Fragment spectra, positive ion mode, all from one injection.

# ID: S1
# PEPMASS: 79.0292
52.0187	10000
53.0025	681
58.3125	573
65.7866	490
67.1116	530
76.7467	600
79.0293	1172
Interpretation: Ion C4H3N2+, likely [M+H]+ of C4H2N2; structure open. Retention 24.0 min. Energy setting: 53.
Peaks: m/z 52.0187 C3H2N+ loss of HCN; m/z 79.0293 precursor

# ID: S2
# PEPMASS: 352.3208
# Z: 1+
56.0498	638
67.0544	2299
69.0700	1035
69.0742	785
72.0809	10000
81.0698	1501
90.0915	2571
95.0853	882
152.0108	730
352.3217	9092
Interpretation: [M+H]+ of C22H41NO2; a weak lead is 2-(dimethylamino)ethyl (9Z,12Z)-octadeca-9,12-dienoate, CCCCCC=CCC=CCCCCCCCC(=O)OCCN(C)C or something close to it. Retention 24.0 min. Energy setting: 53.
Candidates for C22H41NO2 [M+H]+, with the chance of each: 2-(dimethylamino)ethyl (9Z,12Z)-octadeca-9,12-dienoate, CCCCCC=CCC=CCCCCCCCC(=O)OCCN(C)C (54%); N-(1-hydroxybutan-2-yl)octadeca-9,12-dienamide, CCCCCC=CCC=CCCCCCCCC(=O)NC(CC)CO (5%); other (41%)
Peaks: m/z 56.0498 C3H6N+; m/z 67.0544 C5H7+; m/z 69.0700 C5H9+; m/z 72.0809 C4H10N+; m/z 81.0698 C6H9+; m/z 90.0915 C4H12NO+; m/z 95.0853 C7H11+; m/z 352.3217 precursor

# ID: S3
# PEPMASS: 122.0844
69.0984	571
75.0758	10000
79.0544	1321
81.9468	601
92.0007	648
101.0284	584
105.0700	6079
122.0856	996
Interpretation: No confident match or formula. The spectrum may be mixed. Retention 24.0 min. Energy setting: 53.

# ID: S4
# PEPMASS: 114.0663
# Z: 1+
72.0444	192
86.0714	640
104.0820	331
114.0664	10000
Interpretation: [M+H]+ of C4H7N3O, probably Creatinine, CN1CC(=O)NC1=N. Retention 24.0 min. Energy setting: 53.
Candidates, with the chance of each: Creatinine, CN1CC(=O)NC1=N as [M+H]+ (71%); Creatine, CN(CC(=O)O)C(=N)N as [M+H-H2O]+ (5%); other (24%)
Peaks: m/z 72.0444 C3H6NO+ loss of CH2N2; m/z 86.0714 C3H8N3+ loss of CO; m/z 114.0664 precursor

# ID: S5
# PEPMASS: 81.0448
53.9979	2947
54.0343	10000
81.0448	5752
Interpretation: Tentative composition C4H5N2+. Retention 24.0 min. Energy setting: 53.
Candidates for C4H4N2 [M+H]+, with the chance of each: Pyrimidine, c1cncnc1 (36%); Pyrazine, c1cnccn1 (5%); other (59%)
Peaks: m/z 54.0343 C3H4N+ loss of HCN; m/z 81.0448 precursor

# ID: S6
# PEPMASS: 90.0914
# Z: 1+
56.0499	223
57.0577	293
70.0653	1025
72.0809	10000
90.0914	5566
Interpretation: [M+H]+ of C4H11NO, probably Dimethylethanolamine, CN(C)CCO. Retention 24.0 min. Energy setting: 53.
Candidates for C4H11NO [M+H]+, with the chance of each: Dimethylethanolamine, CN(C)CCO (77%); other (23%)
Peaks: m/z 72.0809 C4H10N+ loss of H2O; m/z 90.0914 precursor

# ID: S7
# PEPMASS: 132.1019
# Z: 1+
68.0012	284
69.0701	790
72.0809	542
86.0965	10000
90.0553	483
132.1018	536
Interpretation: [M+H]+ of C6H13NO2; a weak lead is Leucine, CC(C)CC(N)C(=O)O or something close to it. Class: Carboxylic acids and derivatives. Retention 24.0 min. Energy setting: 53.
Candidates for C6H13NO2 [M+H]+, with the chance of each: Leucine, CC(C)CC(N)C(=O)O (27%); Isoleucine, CCC(C)C(N)C(=O)O (9%); other (64%)
Peaks: m/z 69.0701 C5H9+ loss of CH5NO2; m/z 72.0809 C4H10N+ loss of C2H4O2; m/z 86.0965 C5H12N+ loss of CH2O2; m/z 90.0553 C3H8NO2+ loss of C3H6; m/z 132.1018 precursor

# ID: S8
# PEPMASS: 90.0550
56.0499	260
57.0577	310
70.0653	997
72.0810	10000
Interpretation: Composition C3H8NO2+; not identified further. Much of the strong signal is not assigned to this ion. The spectrum may be mixed. Retention 24.0 min. Energy setting: 53.

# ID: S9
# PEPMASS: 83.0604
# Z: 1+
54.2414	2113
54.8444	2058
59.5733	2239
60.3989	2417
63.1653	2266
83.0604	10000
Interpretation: Composition C4H7N2+; not identified further. This scan alone may not settle the call. Much of the strong signal is not assigned to this ion. Retention 24.1 min. Energy setting: 53.

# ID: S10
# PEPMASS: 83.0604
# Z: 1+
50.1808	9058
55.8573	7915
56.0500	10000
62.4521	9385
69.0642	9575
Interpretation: Composition C4H7N2+; not identified further. This scan alone may not settle the call. Much of the strong signal is not assigned to this ion. Retention 24.1 min. Energy setting: 53.

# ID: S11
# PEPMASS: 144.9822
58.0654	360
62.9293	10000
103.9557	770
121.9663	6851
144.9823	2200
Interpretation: Likely inorganic or metal-containing ion. Retention 24.1 min. Energy setting: 53.

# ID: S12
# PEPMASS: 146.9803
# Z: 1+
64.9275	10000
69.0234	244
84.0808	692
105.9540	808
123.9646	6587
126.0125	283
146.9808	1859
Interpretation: Likely inorganic or metal-containing ion. Retention 24.1 min. Energy setting: 53.

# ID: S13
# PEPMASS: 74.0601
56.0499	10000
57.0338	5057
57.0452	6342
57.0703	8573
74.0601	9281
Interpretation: Ion C3H8NO+, likely [M+H]+ of C3H7NO; structure open. This scan alone may not settle the call. The spectrum may be mixed. Retention 24.1 min. Energy setting: 53.
Candidates for C3H7NO [M+H]+, with the chance of each: Propanamide, CCC(N)=O (14%); Aminoacetone, CC(=O)CN (13%); 3-Aminopropanal, NCCC=O (5%); 2-aminocyclopropan-1-ol, NC1CC1O (3%); other (65%)
Peaks: m/z 56.0499 C3H6N+ loss of H2O; m/z 57.0338 C3H5O+ loss of NH3; m/z 74.0601 precursor

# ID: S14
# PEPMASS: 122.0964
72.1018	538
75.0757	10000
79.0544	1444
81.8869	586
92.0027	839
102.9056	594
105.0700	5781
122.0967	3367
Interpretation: Composition C8H12N+; not identified further. The spectrum may be mixed. Retention 24.2 min. Energy setting: 53.

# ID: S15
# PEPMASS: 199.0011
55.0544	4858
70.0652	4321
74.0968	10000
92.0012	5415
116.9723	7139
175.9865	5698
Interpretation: Likely inorganic or metal-containing ion. This scan alone may not settle the call. Retention 24.2 min. Energy setting: 53.

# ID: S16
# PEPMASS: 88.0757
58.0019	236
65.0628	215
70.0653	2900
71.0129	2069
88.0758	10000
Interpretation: Ion C4H10NO+, likely [M+H]+ of C4H9NO; structure open. Retention 24.2 min. Energy setting: 53.
Candidates for C4H9NO [M+H]+, with the chance of each: 2-(1-Aziridinyl)ethanol, OCCN1CC1 (32%); 2-aminobut-3-en-2-ol, C=CC(C)(N)O (4%); (1-methylaziridin-2-yl)methanol, CN1CC1CO (3%); other (61%)
Peaks: m/z 70.0653 C4H8N+ loss of H2O; m/z 88.0758 precursor

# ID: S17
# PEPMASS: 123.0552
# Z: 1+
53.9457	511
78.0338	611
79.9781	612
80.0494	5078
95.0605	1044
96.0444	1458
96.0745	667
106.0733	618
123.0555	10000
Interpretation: Tentatively Nicotinamide, NC(=O)c1cccnc1 (C6H6N2O, [M+H]+). Class: Pyridines and derivatives. Retention 24.2 min. Energy setting: 53.
Candidates for C6H6N2O [M+H]+, with the chance of each: Nicotinamide, NC(=O)c1cccnc1 (61%); other (39%)
Peaks: m/z 78.0338 C5H4N+ loss of CH3NO; m/z 80.0494 C5H6N+ loss of HNCO; m/z 95.0605 C5H7N2+ loss of CO; m/z 96.0444 C5H6NO+ loss of HCN; m/z 123.0555 precursor

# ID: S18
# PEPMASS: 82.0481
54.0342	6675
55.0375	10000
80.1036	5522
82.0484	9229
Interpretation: Tentative composition C4H5N2+. What was isolated is the M+1 isotope of that ion. Retention 24.2 min. Energy setting: 53.

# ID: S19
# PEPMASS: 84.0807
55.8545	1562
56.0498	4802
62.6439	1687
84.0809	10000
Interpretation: Ion C5H10N+, likely [M+H]+ of C5H9N; structure open. This scan alone may not settle the call. The spectrum may be mixed. Retention 24.2 min. Energy setting: 53.
Candidates for C5H9N [M+H]+, with the chance of each: Pentanenitrile, CCCCC#N (29%); 2-Methylbutyronitrile, CCC(C)C#N (4%); other (67%)
Peaks: m/z 56.0498 C3H6N+ loss of C2H4; m/z 84.0809 precursor

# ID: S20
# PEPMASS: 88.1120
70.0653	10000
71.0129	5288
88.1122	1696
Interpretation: Composition C5H14N+; not identified further. The spectrum may be mixed. Retention 24.2 min. Energy setting: 53.

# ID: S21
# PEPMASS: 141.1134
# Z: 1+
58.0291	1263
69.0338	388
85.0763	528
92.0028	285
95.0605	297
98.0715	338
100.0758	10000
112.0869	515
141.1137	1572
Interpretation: Composition C6H13N4+; not identified further. Retention 24.3 min. Energy setting: 53.

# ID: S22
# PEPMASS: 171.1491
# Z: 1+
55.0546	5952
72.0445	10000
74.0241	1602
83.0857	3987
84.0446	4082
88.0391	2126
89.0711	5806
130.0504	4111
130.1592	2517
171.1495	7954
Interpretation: Tentatively 3-Cyclohexyl-1,1-dimethylurea, CN(C)C(=O)NC1CCCCC1 (C9H18N2O, [M+H]+). Retention 24.3 min. Energy setting: 53.
Candidates for C9H18N2O [M+H]+, with the chance of each: 3-Cyclohexyl-1,1-dimethylurea, CN(C)C(=O)NC1CCCCC1 (60%); N,N,4,4,6-pentamethyl-5,6-dihydro-1,3-oxazin-2-amine, CC1CC(C)(C)N=C(N(C)C)O1 (10%); other (30%)
Peaks: m/z 55.0546 C4H7+; m/z 72.0445 C3H6NO+ loss of C6H13N; m/z 83.0857 C6H11+ loss of C3H8N2O; m/z 84.0446 C4H6NO+ loss of C5H13N; m/z 89.0711 C3H9N2O+ loss of C6H10; m/z 171.1495 precursor

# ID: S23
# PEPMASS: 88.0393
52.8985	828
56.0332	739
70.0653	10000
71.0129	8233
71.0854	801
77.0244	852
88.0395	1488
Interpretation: Composition C3H6NO2+; not identified further. The spectrum may be mixed. Retention 24.3 min. Energy setting: 53.

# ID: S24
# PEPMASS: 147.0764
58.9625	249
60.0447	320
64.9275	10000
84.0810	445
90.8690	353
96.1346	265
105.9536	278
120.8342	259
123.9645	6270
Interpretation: Composition C5H11N2O3+; not identified further. Much of the strong signal is not assigned to this ion. The spectrum may be mixed. Retention 24.3 min. Energy setting: 53.

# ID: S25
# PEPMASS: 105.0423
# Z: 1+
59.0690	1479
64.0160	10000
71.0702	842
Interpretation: Tentative composition C4H6N2Na+. Retention 24.3 min. Energy setting: 53.
Peaks: m/z 64.0160 C2H3NNa+ loss of C2H3N

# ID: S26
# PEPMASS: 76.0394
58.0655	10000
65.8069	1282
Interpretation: Composition C2H6NO2+; not identified further. This scan alone may not settle the call. Much of the strong signal is not assigned to this ion. Retention 24.3 min. Energy setting: 53.

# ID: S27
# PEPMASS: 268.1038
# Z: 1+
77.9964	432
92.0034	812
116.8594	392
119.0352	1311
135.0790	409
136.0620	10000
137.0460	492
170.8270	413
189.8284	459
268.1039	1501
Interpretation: [M+H]+ of C10H13N5O4, probably Adenosine, Nc1ncnc2c1ncn2C1OC(CO)C(O)C1O. Class: Purine nucleosides. Retention 24.3 min. Energy setting: 53.
Candidates for C10H13N5O4 [M+H]+, with the chance of each: Adenosine, Nc1ncnc2c1ncn2C1OC(CO)C(O)C1O (82%); other (18%)
Peaks: m/z 119.0352 C5H3N4+; m/z 136.0620 C5H6N5+ protonated adenine; m/z 137.0460 C5H5N4O+; m/z 268.1039 precursor

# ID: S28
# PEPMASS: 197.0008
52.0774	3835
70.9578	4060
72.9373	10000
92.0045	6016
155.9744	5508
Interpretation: Likely inorganic or metal-containing ion. Retention 24.3 min. Energy setting: 53.

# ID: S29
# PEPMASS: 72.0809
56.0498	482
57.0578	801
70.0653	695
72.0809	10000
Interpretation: Composition C4H10N+; not identified further. Possibly formed in the source. Retention 24.3 min. Energy setting: 53.
Peaks: m/z 56.0498 C3H6N+ loss of CH4; m/z 72.0809 precursor

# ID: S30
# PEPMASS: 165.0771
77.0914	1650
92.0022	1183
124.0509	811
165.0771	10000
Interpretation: Composition C7H9N4O+; not identified further. This scan alone may not settle the call. Retention 24.3 min. Energy setting: 53.

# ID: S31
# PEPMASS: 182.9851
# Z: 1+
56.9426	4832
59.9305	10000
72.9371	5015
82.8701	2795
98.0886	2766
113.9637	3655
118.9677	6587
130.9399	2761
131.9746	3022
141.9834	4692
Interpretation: Likely inorganic or metal-containing ion. Retention 24.4 min. Energy setting: 53.

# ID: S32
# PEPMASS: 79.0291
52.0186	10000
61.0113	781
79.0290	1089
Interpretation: Ion C4H3N2+, likely [M+H]+ of C4H2N2; structure open. This scan alone may not settle the call. Retention 24.4 min. Energy setting: 53.
Peaks: m/z 52.0186 C3H2N+ loss of HCN; m/z 79.0290 precursor

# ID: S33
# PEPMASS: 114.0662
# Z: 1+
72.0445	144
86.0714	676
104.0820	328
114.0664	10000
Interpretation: [M+H]+ of C4H7N3O, probably Creatinine, CN1CC(=O)NC1=N. Retention 24.4 min. Energy setting: 53.
Candidates, with the chance of each: Creatinine, CN1CC(=O)NC1=N as [M+H]+ (71%); Creatine, CN(CC(=O)O)C(=N)N as [M+H-H2O]+ (5%); other (24%)
Peaks: m/z 72.0445 C3H6NO+ loss of CH2N2; m/z 86.0714 C3H8N3+ loss of CO; m/z 114.0664 precursor

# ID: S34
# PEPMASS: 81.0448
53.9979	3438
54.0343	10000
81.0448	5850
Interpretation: Ion C4H5N2+, likely [M+H]+ of C4H4N2; structure open. Retention 24.4 min. Energy setting: 53.
Candidates for C4H4N2 [M+H]+, with the chance of each: Pyrimidine, c1cncnc1 (29%); Pyridazine, c1ccnnc1 (7%); Pyrazine, c1cnccn1 (7%); other (57%)
Peaks: m/z 54.0343 C3H4N+ loss of HCN; m/z 81.0448 precursor

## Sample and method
Acquired on: Thermo Q Exactive Orbitrap
Run details: run type: blank
Data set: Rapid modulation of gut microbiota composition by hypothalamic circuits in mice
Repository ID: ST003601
